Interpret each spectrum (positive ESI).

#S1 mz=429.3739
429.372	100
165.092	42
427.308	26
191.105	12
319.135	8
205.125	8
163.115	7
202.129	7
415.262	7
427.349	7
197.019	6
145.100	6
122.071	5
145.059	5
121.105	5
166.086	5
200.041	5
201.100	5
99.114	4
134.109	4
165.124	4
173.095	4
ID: Ion formula C29H49O2+; adduct and structure open. A better scan would help confirm this. RT = 8.3 min

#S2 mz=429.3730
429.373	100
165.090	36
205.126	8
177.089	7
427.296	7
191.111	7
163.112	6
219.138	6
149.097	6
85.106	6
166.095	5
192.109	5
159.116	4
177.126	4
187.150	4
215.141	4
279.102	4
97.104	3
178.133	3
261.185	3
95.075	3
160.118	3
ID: Ion formula C29H49O2+; adduct and structure open. RT = 8.3 min

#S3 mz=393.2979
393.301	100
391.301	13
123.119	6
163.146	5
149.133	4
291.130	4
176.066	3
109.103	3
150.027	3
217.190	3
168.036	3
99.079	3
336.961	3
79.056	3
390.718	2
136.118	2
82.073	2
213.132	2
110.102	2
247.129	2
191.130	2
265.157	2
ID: Best ion formula, uncertain: C22H42NaO4+. A better scan would help confirm this. RT = 8.4 min

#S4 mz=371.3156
129.055	100	C6H9O3+
147.065	70	C6H11O4+
369.317	24
101.056	17
285.005	10
111.045	10	C6H7O2+
109.102	10	C8H13+
130.055	10
148.067	9
287.010	7
263.237	6
241.170	6
114.135	6
369.262	5
113.135	5
111.117	5	C8H15+
268.006	5
273.154	5
129.017	4
299.064	4
228.178	4
249.128	3
ID: Ion formula C22H43O4+; adduct and structure open. A better scan would help confirm this. (p = 0.96). RT = 8.4 min

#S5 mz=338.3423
338.341	100	C22H44NO+ (precursor)
321.316	23	C22H41O+ (NH3 lost)
97.101	10	C7H13+
142.124	10	C8H16NO+
95.085	8	C7H11+
100.076	8	C5H10NO+
83.085	7	C6H11+
121.102	7	C9H13+
303.302	6
212.202	6	C13H26NO+
254.246	6
81.071	5
177.160	5
111.115	4
170.154	4	C10H20NO+
205.195	4
111.080	4	C7H11O+
149.139	4
184.174	4
282.271	4
128.107	4	C7H14NO+
125.095	3	C8H13O+
ID: Likely the lipid FA 22:1 amide (C22H43NO, [M+H]+). (p = 0.89). RT = 8.4 min

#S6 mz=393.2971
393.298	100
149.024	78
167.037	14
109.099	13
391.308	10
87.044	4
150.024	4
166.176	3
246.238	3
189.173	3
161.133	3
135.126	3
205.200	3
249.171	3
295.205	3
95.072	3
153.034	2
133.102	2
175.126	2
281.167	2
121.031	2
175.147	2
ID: Best ion formula, uncertain: C22H42NaO4+. A better scan would help confirm this. RT = 8.4 min

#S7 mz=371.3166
129.054	100	C6H9O3+
147.066	40	C6H11O4+
101.058	22
111.044	13	C6H7O2+
369.312	9
259.187	8
285.008	6
83.089	5
167.145	4
369.286	4
95.086	4	C7H11+
161.133	4
87.029	3
228.096	3
112.045	3
79.054	2
113.132	2
117.930	2
187.059	2
355.072	2
130.065	2
353.327	2
ID: Ion formula C22H43O4+; adduct and structure open. A better scan would help confirm this. (p = 0.95). RT = 8.4 min

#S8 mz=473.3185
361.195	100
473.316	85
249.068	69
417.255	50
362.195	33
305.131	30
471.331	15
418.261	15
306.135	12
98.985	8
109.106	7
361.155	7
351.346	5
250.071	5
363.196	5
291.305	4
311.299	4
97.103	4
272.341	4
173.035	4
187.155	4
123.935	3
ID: Ion formula C29H46O3P+; adduct and structure open. A better scan would help confirm this. RT = 8.4 min

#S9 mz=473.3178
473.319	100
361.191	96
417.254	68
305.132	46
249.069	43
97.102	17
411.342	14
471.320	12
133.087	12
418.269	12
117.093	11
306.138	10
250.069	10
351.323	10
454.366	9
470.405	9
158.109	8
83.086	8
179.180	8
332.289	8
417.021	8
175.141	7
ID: Ion formula C29H46O3P+; adduct and structure open. A better scan would help confirm this. RT = 8.4 min

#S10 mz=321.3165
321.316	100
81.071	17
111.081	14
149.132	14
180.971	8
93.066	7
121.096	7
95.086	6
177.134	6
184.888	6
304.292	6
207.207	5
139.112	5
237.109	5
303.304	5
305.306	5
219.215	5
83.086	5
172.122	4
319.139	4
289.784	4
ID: Ion formula C22H41O+; adduct and structure open. A better scan would help confirm this. RT = 8.4 min

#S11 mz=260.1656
260.165	100	C16H22NO2+ (precursor)
175.063	16	C10H9NO2+•
188.071	6	C11H10NO2+ (C5H12 lost)
244.302	3
214.125	2
142.148	2
229.137	2
147.066	2
202.094	2
172.081	2
244.179	1
ID: Ion C16H22NO2+, likely [M+H]+ of C16H21NO2; structure open. A better scan would help confirm this. (p = 0.86). RT = 8.4 min.
Ranked candidates for C16H21NO2 [M+H]+: 0.38 2-heptyl-3-hydroxy-4(1H)-Quinolone, CCCCCCCc1nc2ccccc2c(O)c1O; 0.05 2-heptan-2-yl-3-hydroxy-1H-quinolin-4-one, CCCCCC(C)c1[nH]c2ccccc2c(=O)c1O; 0.57 other

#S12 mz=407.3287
98.984	100	H4O4P+
407.331	38	C22H48O4P+ (precursor)
405.315	33
111.117	12	C8H15+
149.131	11
267.169	11
347.295	8
179.092	6
233.135	6
97.102	5	C7H13+
349.230	5
405.180	5
165.126	5
203.177	5
96.085	5
189.162	4
281.248	4
335.712	4
259.175	4
122.102	4
265.189	4
ID: Best ion formula, uncertain: C22H48O4P+. (p = 0.79). RT = 8.4 min.
Ranked candidates for C22H47O4P [M+H]+: 0.06 docosyl dihydrogen phosphate, CCCCCCCCCCCCCCCCCCCCCCOP(=O)(O)O; 0.04 bis(7-methyldecyl) hydrogen phosphate, CCCC(C)CCCCCCOP(=O)(O)OCCCCCCC(C)CCC; 0.03 (5-methyl-2-pentan-2-yloctyl) octan-2-yl hydrogen phosphate, CCCCCCC(C)OP(=O)(O)OCC(CCC(C)CCC)C(C)CCC; 0.87 other

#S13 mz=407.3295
98.985	100	H4O4P+
405.318	62
407.333	42	C22H48O4P+ (precursor)
229.214	10
239.143	7
348.350	7
273.262	6
187.133	6
205.109	5
109.104	5
207.208	5
405.812	5
121.106	5
133.080	5
137.128	5
363.317	4
107.090	4
391.294	4
258.224	4
100.990	4
254.166	4
271.206	4
ID: Ion C22H48O4P+, likely [M+H]+ of C22H47O4P; structure open. A better scan would help confirm this. (p = 0.73). RT = 8.5 min.
Ranked candidates for C22H47O4P [M+H]+: 0.05 diheptyl octyl phosphate, CCCCCCCCOP(=O)(OCCCCCCC)OCCCCCCC; 0.04 bis(9-methyldecyl) hydrogen phosphate, CC(C)CCCCCCCCOP(=O)(O)OCCCCCCCCC(C)C; 0.04 diundecyl hydrogen phosphate, CCCCCCCCCCCOP(=O)(O)OCCCCCCCCCCC; 0.87 other

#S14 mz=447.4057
89.060	100
447.403	90	C26H55O5+ (precursor)
195.128	42
445.246	14
113.132	11	C8H17+
85.098	10
90.065	10
100.121	9
297.142	9
161.130	9
128.147	8
117.093	8
151.091	8
402.275	7
127.145	7
133.096	7
141.159	7
226.042	7
147.080	6
225.166	6
152.100	6
195.094	6
ID: Tentatively 2-[2-[2-(2-octadecoxyethoxy)ethoxy]ethoxy]ethanol, CCCCCCCCCCCCCCCCCCOCCOCCOCCOCCO or a related isomer (C26H54O5, [M+H]+). A better scan would help confirm this. (p = 0.62). RT = 8.6 min.
Ranked candidates for C26H54O5 [M+H]+: 0.62 2-[2-[2-(2-octadecoxyethoxy)ethoxy]ethoxy]ethanol, CCCCCCCCCCCCCCCCCCOCCOCCOCCOCCO; 0.38 other

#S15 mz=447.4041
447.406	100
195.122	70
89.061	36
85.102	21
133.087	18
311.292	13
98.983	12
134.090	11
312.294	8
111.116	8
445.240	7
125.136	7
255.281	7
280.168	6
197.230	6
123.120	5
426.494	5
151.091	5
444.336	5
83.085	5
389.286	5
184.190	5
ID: Ion formula C26H55O5+; adduct and structure open. A better scan would help confirm this. RT = 8.6 min

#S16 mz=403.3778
151.096	100	C6H15O4+
89.060	73
133.090	29
403.378	27	C24H51O4+ (precursor)
83.086	19	C6H11+
99.118	16
401.291	13
401.333	13
290.041	11
161.139	10
85.106	10
344.328	10
253.295	9
151.057	9
200.153	8
135.084	7
177.165	7	C13H21+
231.128	7
169.154	7
202.081	7
243.216	7
183.210	7
ID: Ion C24H51O4+, likely [M+H]+ of C24H50O4; structure open. Likely class: Organooxygen compounds. (p = 0.83). RT = 8.6 min.
Ranked candidates for C24H50O4 [M+H]+: 0.43 2-[2-(2-octadecoxyethoxy)ethoxy]ethanol, CCCCCCCCCCCCCCCCCCOCCOCCOCCO; 0.57 other

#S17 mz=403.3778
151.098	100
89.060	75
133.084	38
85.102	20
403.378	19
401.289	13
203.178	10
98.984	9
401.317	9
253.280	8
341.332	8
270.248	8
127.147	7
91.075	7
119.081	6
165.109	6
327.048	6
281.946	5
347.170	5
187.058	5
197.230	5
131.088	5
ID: Ion C24H51O4+, likely [M+H]+ of C24H50O4; structure open. RT = 8.6 min

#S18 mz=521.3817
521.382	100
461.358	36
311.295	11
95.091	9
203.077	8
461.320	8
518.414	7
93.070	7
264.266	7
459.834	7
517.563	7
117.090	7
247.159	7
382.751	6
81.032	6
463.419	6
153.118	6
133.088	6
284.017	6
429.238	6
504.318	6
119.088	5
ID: By mass alone: 93.070 C7H9+. No formula scored well. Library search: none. RT = 8.6 min

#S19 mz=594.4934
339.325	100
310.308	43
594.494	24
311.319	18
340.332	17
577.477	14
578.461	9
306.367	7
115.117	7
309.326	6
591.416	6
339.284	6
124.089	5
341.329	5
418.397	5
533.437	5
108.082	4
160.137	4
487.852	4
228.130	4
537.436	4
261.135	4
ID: Best ion formula, uncertain: C32H68NO8+. This ion alone may not settle the call. RT = 8.7 min

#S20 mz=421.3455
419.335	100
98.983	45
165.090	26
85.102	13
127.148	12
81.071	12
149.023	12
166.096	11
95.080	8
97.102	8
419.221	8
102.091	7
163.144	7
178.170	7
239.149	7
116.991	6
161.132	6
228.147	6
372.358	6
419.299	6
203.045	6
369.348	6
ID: By mass alone: 163.144 C7H19N2O2+, 127.148 C9H19+. No formula scored well. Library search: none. RT = 8.7 min

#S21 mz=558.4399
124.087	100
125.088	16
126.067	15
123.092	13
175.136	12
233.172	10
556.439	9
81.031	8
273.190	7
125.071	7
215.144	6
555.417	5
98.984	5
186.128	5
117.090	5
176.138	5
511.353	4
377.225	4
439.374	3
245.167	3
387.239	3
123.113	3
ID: By mass alone: 126.067 C5H8N3O+, 125.071 C6H9N2O+, 124.087 C6H10N3+, 123.092 C7H11N2+. No formula scored well. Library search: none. RT = 8.8 min

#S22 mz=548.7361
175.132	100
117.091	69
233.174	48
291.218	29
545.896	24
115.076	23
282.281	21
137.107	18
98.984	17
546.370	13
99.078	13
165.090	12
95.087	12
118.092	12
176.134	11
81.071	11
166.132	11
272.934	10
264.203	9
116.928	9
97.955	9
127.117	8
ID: By mass alone: 137.107 C8H13N2+, 117.091 C6H13O2+. No formula scored well. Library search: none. RT = 8.8 min

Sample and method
Organism: Homo sapiens
MS platform: maXis impact HD
Preparation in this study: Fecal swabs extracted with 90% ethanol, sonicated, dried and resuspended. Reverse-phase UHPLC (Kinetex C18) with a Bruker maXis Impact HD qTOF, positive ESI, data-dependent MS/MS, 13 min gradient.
Extract: 90% ethanol-water
Material: stool (fecal swab)
Method: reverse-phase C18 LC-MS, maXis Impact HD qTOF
Dataset: American Gut Phase 1 - Metabolomics
